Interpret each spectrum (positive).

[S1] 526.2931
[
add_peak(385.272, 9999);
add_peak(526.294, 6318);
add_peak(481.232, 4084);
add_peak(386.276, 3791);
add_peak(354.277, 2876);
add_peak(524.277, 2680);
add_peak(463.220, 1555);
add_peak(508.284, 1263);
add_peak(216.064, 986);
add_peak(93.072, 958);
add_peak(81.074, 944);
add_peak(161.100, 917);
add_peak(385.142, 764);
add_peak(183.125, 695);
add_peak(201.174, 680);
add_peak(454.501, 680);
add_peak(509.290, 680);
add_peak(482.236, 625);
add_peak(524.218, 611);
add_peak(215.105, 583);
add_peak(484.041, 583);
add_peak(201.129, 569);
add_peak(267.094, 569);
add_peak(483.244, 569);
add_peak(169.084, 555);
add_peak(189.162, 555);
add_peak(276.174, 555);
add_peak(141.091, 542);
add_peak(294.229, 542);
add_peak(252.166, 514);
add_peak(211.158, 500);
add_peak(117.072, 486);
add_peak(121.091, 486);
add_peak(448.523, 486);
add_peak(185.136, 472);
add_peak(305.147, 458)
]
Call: Neutral losses: H2O to 508.284, C2H7N to 481.232, C2H8NO4P to 385.272. Tentatively the lipid LPE 22:6 (C27H44NO7P, [M+H]+). Eluted at 4.2 min.

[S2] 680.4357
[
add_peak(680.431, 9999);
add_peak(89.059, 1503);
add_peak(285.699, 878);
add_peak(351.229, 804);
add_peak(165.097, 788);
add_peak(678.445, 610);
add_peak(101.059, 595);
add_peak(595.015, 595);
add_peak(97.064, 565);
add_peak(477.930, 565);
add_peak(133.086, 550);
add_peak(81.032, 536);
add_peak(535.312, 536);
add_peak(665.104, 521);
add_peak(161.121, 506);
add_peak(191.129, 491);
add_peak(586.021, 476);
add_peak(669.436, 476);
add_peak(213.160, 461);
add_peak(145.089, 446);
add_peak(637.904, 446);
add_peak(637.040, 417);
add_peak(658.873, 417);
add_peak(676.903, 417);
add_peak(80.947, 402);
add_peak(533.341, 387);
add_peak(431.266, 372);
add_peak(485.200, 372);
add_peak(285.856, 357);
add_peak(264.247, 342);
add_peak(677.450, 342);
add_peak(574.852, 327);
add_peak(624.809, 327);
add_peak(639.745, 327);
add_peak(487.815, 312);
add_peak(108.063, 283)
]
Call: Fragments with one fitting formula: 108.063 C3H10NO3+, 89.059 C4H9O2+. Often a marker: 89.059 (polyethylene glycol unit); isomers are possible. No formula scored well. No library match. Eluted at 4.3 min.

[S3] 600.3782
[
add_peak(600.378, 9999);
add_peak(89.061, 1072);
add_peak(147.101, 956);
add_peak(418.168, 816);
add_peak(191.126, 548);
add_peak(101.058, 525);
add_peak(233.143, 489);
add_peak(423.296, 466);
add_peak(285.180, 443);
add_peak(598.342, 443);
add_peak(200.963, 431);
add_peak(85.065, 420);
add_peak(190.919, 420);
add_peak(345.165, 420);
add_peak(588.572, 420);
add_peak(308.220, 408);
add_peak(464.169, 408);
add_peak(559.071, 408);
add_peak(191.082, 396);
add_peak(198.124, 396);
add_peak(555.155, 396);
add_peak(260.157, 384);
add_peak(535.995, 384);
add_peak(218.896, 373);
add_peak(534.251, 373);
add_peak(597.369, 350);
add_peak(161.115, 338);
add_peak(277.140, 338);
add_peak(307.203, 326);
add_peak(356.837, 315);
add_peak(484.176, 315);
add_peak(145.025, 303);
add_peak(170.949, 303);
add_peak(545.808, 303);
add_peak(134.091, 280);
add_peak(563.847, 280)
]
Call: Fragments with one fitting formula: 89.061 C4H9O2+. Often a marker: 89.061 (polyethylene glycol unit); isomers are possible. No formula scored well. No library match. Eluted at 4.1 min.

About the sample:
Source: Homo sapiens
MS platform: maXis
Project: DrugMetabolism
Keywords: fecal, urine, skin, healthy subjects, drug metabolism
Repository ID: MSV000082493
